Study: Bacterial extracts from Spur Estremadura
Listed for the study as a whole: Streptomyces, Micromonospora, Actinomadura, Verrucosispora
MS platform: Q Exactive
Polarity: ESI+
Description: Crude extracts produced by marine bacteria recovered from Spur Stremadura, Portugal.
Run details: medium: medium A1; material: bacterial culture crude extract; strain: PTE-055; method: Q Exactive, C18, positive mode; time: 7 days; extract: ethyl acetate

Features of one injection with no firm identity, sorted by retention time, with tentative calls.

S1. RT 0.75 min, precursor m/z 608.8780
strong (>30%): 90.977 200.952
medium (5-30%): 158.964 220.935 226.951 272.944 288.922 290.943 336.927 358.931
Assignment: Likely inorganic or metal-containing ion.

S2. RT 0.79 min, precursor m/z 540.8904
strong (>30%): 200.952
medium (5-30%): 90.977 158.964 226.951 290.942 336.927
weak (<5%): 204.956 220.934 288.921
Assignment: Likely inorganic or metal-containing ion.

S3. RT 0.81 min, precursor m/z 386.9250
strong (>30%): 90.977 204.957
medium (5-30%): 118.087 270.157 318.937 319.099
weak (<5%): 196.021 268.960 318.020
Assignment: Likely inorganic or metal-containing ion.

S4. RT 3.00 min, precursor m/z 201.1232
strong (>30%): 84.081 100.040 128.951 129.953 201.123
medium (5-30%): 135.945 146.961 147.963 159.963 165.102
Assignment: Tentative composition C9H17N2O3+. This spectrum alone may not be enough to confirm it.

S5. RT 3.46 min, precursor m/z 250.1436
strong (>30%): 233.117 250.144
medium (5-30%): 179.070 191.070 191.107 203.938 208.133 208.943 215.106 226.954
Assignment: Tentative composition C14H20NO3+.
Peak formulas, by exact mass: m/z 250.144 C14H20NO3+ precursor; m/z 233.117 C14H17O3+ (NH3 lost); m/z 215.106 C14H15O2+ (H2O + NH3 lost); m/z 208.133 C12H18NO2+ (C2H2O lost); m/z 191.107 C12H15O2+ (C2H5NO lost); m/z 191.070 C11H11O3+ (C3H9N lost); m/z 179.070 C10H11O3+ (C4H9N lost)

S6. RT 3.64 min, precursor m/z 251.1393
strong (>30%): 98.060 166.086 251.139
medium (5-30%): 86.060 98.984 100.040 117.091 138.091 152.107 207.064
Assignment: Tentative composition C13H19N2O3+.
Peak formulas, by exact mass: m/z 251.139 C13H19N2O3+ precursor; m/z 166.086 C9H12NO2+ (C4H7NO lost); m/z 152.107 C9H14NO+ (C4H5NO2 lost); m/z 138.091 C8H12NO+; m/z 117.091 C6H13O2+; m/z 100.040 C4H6NO2+; m/z 98.060 C5H8NO+; m/z 86.060 C4H8NO+

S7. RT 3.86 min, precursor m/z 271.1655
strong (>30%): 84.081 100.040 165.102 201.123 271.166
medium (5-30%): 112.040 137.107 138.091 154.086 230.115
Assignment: C13H23N2O4+; most likely C13H22N2O4 as [M+H]+. No structure assigned.
Peak formulas, by exact mass: m/z 271.166 C13H23N2O4+ precursor; m/z 201.123 C9H17N2O3+ (C4H6O lost); m/z 165.102 C9H13N2O+; m/z 154.086 C8H12NO2+; m/z 138.091 C8H12NO+; m/z 137.107 C8H13N2+; m/z 112.040 C5H6NO2+; m/z 100.040 C4H6NO2+; m/z 84.081 C5H10N+

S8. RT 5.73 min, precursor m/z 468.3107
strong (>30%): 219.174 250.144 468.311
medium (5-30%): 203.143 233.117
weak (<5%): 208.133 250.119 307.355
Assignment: Tentative composition C29H42NO4+.
Peak formulas, by exact mass: m/z 468.311 C29H42NO4+ precursor; m/z 250.144 C14H20NO3+; m/z 233.117 C14H17O3+; m/z 219.174 C15H23O+; m/z 203.143 C14H19O+
